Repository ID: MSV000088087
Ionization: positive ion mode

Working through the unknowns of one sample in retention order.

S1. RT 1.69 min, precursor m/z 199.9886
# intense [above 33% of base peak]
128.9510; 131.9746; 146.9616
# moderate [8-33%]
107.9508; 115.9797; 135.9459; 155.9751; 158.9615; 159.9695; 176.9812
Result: Reads as inorganic or metal-containing ion.

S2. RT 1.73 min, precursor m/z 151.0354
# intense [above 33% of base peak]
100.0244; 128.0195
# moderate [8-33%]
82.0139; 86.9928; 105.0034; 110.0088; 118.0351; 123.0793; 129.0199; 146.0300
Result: Probably not a sample metabolite as such: magnesium adduct ion, MgC5H7N2O2+.

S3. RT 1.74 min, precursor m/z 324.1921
# intense [above 33% of base peak]
207.1131 [C11H15N2O2+]
# moderate [8-33%]
208.1168; 306.1804
# faint [below 8%]
101.0598 [C5H9O2+]; 189.1026 [C11H13N2O+]; 278.1134
Result: Tentative composition C16H26N3O4+.

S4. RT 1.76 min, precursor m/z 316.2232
# intense [above 33% of base peak]
72.0811 [C4H10N+]; 171.1493 [C9H19N2O+]
# moderate [8-33%]
199.1445 [C10H19N2O2+]
# faint [below 8%]
55.0547 [C4H7+]; 73.0844; 86.0965 [C5H12N+]; 118.0862 [C5H12NO2+]; 217.1550 [C10H21N2O3+ (loss of C5H9NO)]
Result: [M+H]+ of C15H29N3O4; probably CC(C)C(N)C(=O)NC(C(=O)NC(C(=O)O)C(C)C)C(C)C or a near isomer. Likely class: Polypeptides.
Structure candidates for C15H29N3O4 [M+H]+, most likely first: 71% CC(C)C(N)C(=O)NC(C(=O)NC(C(=O)O)C(C)C)C(C)C | 29% not listed

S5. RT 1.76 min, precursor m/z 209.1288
# intense [above 33% of base peak]
209.1288 [precursor]
# moderate [8-33%]
96.0445 [C5H6NO+]; 110.0602 [C6H8NO+ (loss of C5H9NO)]; 163.1230 [C10H15N2+ (loss of CH2O2)]
# faint [below 8%]
55.0547 [C4H7+]; 70.0655 [C4H8N+]; 101.0598 [C5H9O2+]; 136.0760 [C8H10NO+ (loss of C3H7NO)]; 181.0975 [C9H13N2O2+ (loss of C2H4)]; 203.9389
Result: Tentative composition C11H17N2O2+.

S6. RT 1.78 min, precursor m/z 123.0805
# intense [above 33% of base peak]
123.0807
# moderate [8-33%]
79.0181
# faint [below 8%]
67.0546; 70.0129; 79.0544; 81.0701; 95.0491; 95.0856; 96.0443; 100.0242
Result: C8H11O+; most likely C8H10O as [M+H]+. No structure assigned.

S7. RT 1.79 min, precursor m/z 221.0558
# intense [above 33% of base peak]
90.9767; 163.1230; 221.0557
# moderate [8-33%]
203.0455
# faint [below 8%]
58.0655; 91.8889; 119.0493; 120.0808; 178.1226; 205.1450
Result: Precursor loses H2O to 203.0455.

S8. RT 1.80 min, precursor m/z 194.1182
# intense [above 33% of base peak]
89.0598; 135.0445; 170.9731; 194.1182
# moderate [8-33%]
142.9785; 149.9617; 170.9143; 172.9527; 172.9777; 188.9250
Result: Tentative composition C11H16NO2+. This spectrum alone may not be enough to confirm it. Much of the strong signal is not assigned to this ion.

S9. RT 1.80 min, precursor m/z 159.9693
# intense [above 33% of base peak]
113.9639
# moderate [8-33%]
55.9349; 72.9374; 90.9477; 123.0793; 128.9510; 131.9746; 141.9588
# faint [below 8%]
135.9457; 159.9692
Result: Reads as inorganic or metal-containing ion.

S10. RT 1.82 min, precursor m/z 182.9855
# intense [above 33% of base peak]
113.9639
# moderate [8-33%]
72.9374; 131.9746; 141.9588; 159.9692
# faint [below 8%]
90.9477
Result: Reads as inorganic or metal-containing ion.

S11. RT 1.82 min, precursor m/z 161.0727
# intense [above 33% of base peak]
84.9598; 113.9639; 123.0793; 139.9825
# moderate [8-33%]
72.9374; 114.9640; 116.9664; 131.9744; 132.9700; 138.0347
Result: No annotation.

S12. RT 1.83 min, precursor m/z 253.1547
# intense [above 33% of base peak]
235.1441 [C13H19N2O2+ (loss of H2O)]; 253.1544 [precursor]
# moderate [8-33%]
236.1476
# faint [below 8%]
101.0600 [C5H9O2+]; 135.0923 [C8H11N2+]
Result: C13H21N2O3+; most likely C13H20N2O3 as [M+H]+. No structure assigned.

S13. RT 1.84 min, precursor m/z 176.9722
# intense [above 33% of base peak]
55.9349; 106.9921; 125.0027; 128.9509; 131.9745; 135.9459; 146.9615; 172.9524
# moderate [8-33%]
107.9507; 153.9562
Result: Reads as inorganic or metal-containing ion.

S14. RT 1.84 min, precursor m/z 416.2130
# intense [above 33% of base peak]
155.0704 [C8H11O3+]
# moderate [8-33%]
81.0338 [C5H5O+]; 95.0491 [C6H7O+]; 99.0441 [C5H7O2+]; 109.0285 [C6H5O2+]; 125.0600 [C7H9O2+]; 127.0756 [C7H11O2+]; 156.0738; 173.0810 [C8H13O4+]
# faint [below 8%]
141.0550 [C7H9O3+]
Result: C16H34NO11+; most likely C16H30O11 as [M+NH4]+. No structure assigned. Likely class: Organooxygen compounds.

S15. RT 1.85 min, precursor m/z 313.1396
# intense [above 33% of base peak]
236.0917 [C12H14NO4+ (loss of C2H7NO2)]; 260.0920 [C14H14NO4+ (loss of 2 H2O + NH3)]; 278.1026 [C14H16NO5+ (loss of H2O + NH3)]
# moderate [8-33%]
192.1021 [C11H14NO2+]; 208.0976 [C11H14NO3+]; 218.0812 [C12H12NO3+ (loss of C2H9NO3)]; 235.1076 [C12H15N2O3+ (loss of C2H6O3)]; 237.0952; 250.1076 [C13H16NO4+ (loss of CH5NO2)]; 279.1061
Result: C14H21N2O6+; most likely C14H20N2O6 as [M+H]+. No structure assigned.

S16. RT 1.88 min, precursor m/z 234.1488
# intense [above 33% of base peak]
134.0967 [C9H12N+]; 193.9305; 234.1491 [precursor]
# moderate [8-33%]
55.0547 [C4H7+]; 100.0758 [C5H10NO+]; 101.0599 [C5H9O2+]; 104.0707 [C4H10NO2+]; 133.0765; 136.0760 [C8H10NO+ (loss of C6H10O)]; 211.9413
Result: Tentative composition C14H20NO2+.

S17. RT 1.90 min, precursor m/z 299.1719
# intense [above 33% of base peak]
299.1717 [precursor]
# moderate [8-33%]
89.0597 [C4H9O2+]; 110.0715 [C5H8N3+]; 124.0872 [C6H10N3+]; 133.0863 [C6H13O3+]; 184.0432
# faint [below 8%]
157.0763 [C10H9N2+]; 186.9122; 199.0871 [C12H11N2O+]; 283.1757
Result: Tentative composition C13H23N4O4+. This spectrum alone may not be enough to confirm it.

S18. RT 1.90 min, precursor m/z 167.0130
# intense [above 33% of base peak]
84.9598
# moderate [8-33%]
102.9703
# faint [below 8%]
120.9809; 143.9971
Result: Reads as inorganic or metal-containing ion.

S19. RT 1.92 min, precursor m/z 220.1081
# intense [above 33% of base peak]
202.0979 [C11H12N3O+ (loss of H2O)]; 220.1081 [precursor]
# moderate [8-33%]
90.9767; 163.1230; 203.0457
# faint [below 8%]
86.0967; 87.0441 [C4H7O2+]; 91.8892; 134.0717 [C7H8N3+ (loss of C4H6O2)]; 174.9852
Result: Tentatively 4-(1H-benzimidazol-2-ylamino)butanoic acid, O=C(O)CCCNc1nc2ccccc2[nH]1 (C11H13N3O2, [M+H]+).
Structure candidates for C11H13N3O2 [M+H]+, most likely first: 60% 4-(1H-benzimidazol-2-ylamino)butanoic acid, O=C(O)CCCNc1nc2ccccc2[nH]1 | 40% not listed

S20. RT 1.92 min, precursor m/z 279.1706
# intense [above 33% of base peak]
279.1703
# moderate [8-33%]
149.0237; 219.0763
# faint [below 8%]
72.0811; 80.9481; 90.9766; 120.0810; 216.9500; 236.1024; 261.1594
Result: Tentative composition C15H23N2O3+.

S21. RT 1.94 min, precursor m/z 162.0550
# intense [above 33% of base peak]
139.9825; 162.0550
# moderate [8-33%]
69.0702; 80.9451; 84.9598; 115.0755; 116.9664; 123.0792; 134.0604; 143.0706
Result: Tentative composition C9H8NO2+. Much of the strong signal is not assigned to this ion.

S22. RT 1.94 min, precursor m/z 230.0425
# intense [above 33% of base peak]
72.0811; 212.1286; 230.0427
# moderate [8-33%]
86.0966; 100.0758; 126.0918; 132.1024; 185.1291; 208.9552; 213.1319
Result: Tentative composition C10H9NNaO4+. This ion alone may not settle the call. Much of the strong signal is not assigned to this ion.

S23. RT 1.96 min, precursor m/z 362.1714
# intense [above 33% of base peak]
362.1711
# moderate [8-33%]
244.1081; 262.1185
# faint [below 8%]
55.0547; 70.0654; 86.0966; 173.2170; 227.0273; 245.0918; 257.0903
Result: Candidate ion formulas, none certain: C18H24N3O5+ 0.51. If right, neutral C18H23N3O5, [M+H]+. Assuming C18H24N3O5+: fragment formulas: 262.1185 C13H16N3O3+, 245.0918 C13H13N2O3+, 244.1081 C13H14N3O2+, 86.0966 C5H12N+, 70.0654 C4H8N+, 55.0547 C4H7+.

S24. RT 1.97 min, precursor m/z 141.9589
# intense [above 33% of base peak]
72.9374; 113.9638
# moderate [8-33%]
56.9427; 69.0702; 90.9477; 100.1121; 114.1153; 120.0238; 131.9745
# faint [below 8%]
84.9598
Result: Reads as inorganic or metal-containing ion.

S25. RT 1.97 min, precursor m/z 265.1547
# intense [above 33% of base peak]
72.0811 [C4H10N+]; 122.0715
# moderate [8-33%]
120.0810 [C8H10N+]; 144.0480; 166.0864 [C9H12NO2+ (loss of C5H9NO)]
# faint [below 8%]
55.0547 [C4H7+]; 73.0844; 265.1545 [precursor]
Result: [M+H]+ of C14H20N2O3; probably Valylphenylalanine, CC(C)C(N)C(=O)NC(Cc1ccccc1)C(=O)O or a near isomer. Likely class: Carboxylic acids and derivatives.
Structure candidates for C14H20N2O3 [M+H]+, most likely first: 80% Valylphenylalanine, CC(C)C(N)C(=O)NC(Cc1ccccc1)C(=O)O | 20% not listed

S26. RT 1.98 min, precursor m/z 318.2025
# intense [above 33% of base peak]
159.1128 [C7H15N2O2+]
# moderate [8-33%]
72.0810 [C4H10N+]; 86.0965 [C5H12N+]; 87.0554 [C3H7N2O+]; 160.1164; 173.1286 [C8H17N2O2+]; 187.1080 [C8H15N2O3+]; 277.1297
# faint [below 8%]
114.0916 [C6H12NO+]; 132.1022 [C6H14NO2+]
Result: Tentatively Ser-Val-Leu, CC(C)CC(NC(=O)C(NC(=O)C(N)CO)C(C)C)C(=O)O or a related isomer (C14H27N3O5, [M+H]+). Likely class: Carboxylic acids and derivatives.
Structure candidates for C14H27N3O5 [M+H]+, most likely first: 20% Ser-Val-Ile, CCC(C)C(NC(=O)C(NC(=O)C(N)CO)C(C)C)C(=O)O | 15% Ser-Val-Leu, CC(C)CC(NC(=O)C(NC(=O)C(N)CO)C(C)C)C(=O)O | 7% Ser-Leu-Val, CC(C)CC(NC(=O)C(N)CO)C(=O)NC(C(=O)O)C(C)C | 58% not listed

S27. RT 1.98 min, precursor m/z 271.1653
# intense [above 33% of base peak]
271.1652 [precursor]
# moderate [8-33%]
172.0757 [C11H10NO+ (loss of C2H13NO3)]
# faint [below 8%]
55.0547 [C4H7+]; 84.9598; 101.0598 [C5H9O2+]; 136.0759 [C8H10NO+]; 154.0865 [C8H12NO2+]; 192.9113; 220.9056; 248.9002
Result: Tentative composition C13H23N2O4+. This scan alone may not settle the call.

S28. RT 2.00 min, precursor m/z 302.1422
# intense [above 33% of base peak]
228.0689 [C10H14NO3S+ (loss of C4H10O)]
# moderate [8-33%]
86.0965 [C5H12N+]; 157.1336; 229.0726; 246.0795 [C10H16NO4S+ (loss of C4H8)]; 302.1418 [precursor]
# faint [below 8%]
57.0704 [C4H9+]; 70.0655 [C4H8N+]; 247.0833
Result: Tentatively Sulfonterol, CC(C)(C)NCC(O)c1ccc(O)c(CS(C)(=O)=O)c1 or a related isomer (C14H23NO4S, [M+H]+). Likely class: Benzene and substituted derivatives.
Structure candidates for C14H23NO4S [M+H]+, most likely first: 48% Sulfonterol, CC(C)(C)NCC(O)c1ccc(O)c(CS(C)(=O)=O)c1 | 6% CC(NC(C)(C)C)C(O)c1ccc(O)c(S(C)(=O)=O)c1 (in silico) | 46% not listed

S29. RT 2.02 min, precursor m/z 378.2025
# intense [above 33% of base peak]
70.0654 [C4H8N+]; 279.1344 [C14H19N2O4+ (loss of C5H9NO)]
# moderate [8-33%]
72.0811 [C4H10N+]; 74.0604 [C3H8NO+]; 86.0965 [C5H12N+]; 122.0716 [C6H8N3+]; 123.0794 [C6H9N3+•]; 171.1494 [C9H19N2O+]; 182.0640; 378.2036 [precursor]
Result: Tentative composition C19H28N3O5+.
Structure candidates for C19H27N3O5 [M+H]+, most likely first: 16% Val-Pro-Tyr, CC(C)C(N)C(=O)N1CCCC1C(=O)NC(Cc1ccc(O)cc1)C(=O)O | 7% Pro-Val-Tyr, CC(C)C(NC(=O)C1CCCN1)C(=O)NC(Cc1ccc(O)cc1)C(=O)O | 5% Pro-Tyr-Val, CC(C)C(NC(=O)C(Cc1ccc(O)cc1)NC(=O)C1CCCN1)C(=O)O | 72% not listed

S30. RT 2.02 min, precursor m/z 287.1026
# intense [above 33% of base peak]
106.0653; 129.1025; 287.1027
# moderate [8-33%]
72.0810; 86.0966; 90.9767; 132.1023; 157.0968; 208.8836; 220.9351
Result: Tentative composition C15H15N2O4+.

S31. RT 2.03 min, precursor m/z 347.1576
# intense [above 33% of base peak]
70.0655 [C4H8N+]; 104.0529; 215.1391 [C10H19N2O3+]; 247.1054 [C11H16N2NaO3+]
# moderate [8-33%]
56.0500 [C3H6N+]; 72.0811 [C4H10N+]; 86.0965 [C5H12N+]; 123.0418 [C5H8NaO2+]; 201.1064; 347.1591 [precursor]
Result: Tentative composition C16H24N2NaO5+. This ion alone may not settle the call.

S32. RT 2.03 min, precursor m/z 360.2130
# intense [above 33% of base peak]
72.0811 [C4H10N+]; 86.0965 [C5H12N+]; 132.1022 [C6H14NO2+]; 183.1132 [C9H15N2O2+]; 201.1238 [C9H17N2O3+]
# moderate [8-33%]
84.0446 [C4H6NO+]; 118.0864 [C5H12NO2+]; 133.1058; 211.1074 [C10H15N2O3+]; 229.1179 [C10H17N2O4+]
Result: Tentatively Glu-Val-Leu, CC(C)CC(NC(=O)C(NC(=O)C(N)CCC(=O)O)C(C)C)C(=O)O or a related isomer (C16H29N3O6, [M+H]+).
Structure candidates for C16H29N3O6 [M+H]+, most likely first: 36% Glu-Val-Leu, CC(C)CC(NC(=O)C(NC(=O)C(N)CCC(=O)O)C(C)C)C(=O)O | 5% Glu-Val-Ile, CCC(C)C(NC(=O)C(NC(=O)C(N)CCC(=O)O)C(C)C)C(=O)O | 59% not listed

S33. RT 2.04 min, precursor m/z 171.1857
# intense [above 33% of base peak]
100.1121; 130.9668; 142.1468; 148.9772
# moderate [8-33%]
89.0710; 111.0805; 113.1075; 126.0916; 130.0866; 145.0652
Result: C10H23N2+; most likely C10H22N2 as [M+H]+. No structure assigned.

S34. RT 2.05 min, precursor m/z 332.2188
# intense [above 33% of base peak]
173.1287 [C8H17N2O2+]; 187.1445 [C9H19N2O2+]
# moderate [8-33%]
70.0654 [C4H8N+]; 72.0811 [C4H10N+]; 74.0603 [C3H8NO+]; 86.0965 [C5H12N+]; 101.0709 [C4H9N2O+]; 174.1321; 201.1237 [C9H17N2O3+]; 215.1392 [C10H19N2O3+]
Result: C15H30N3O5+; most likely C15H29N3O5 as [M+H]+. No structure assigned.
Structure candidates for C15H29N3O5 [M+H]+, most likely first: 20% Thr-Val-Leu, CC(C)CC(NC(=O)C(NC(=O)C(N)C(C)O)C(C)C)C(=O)O | 14% Thr-Val-Ile, CCC(C)C(NC(=O)C(NC(=O)C(N)C(C)O)C(C)C)C(=O)O | 66% not listed
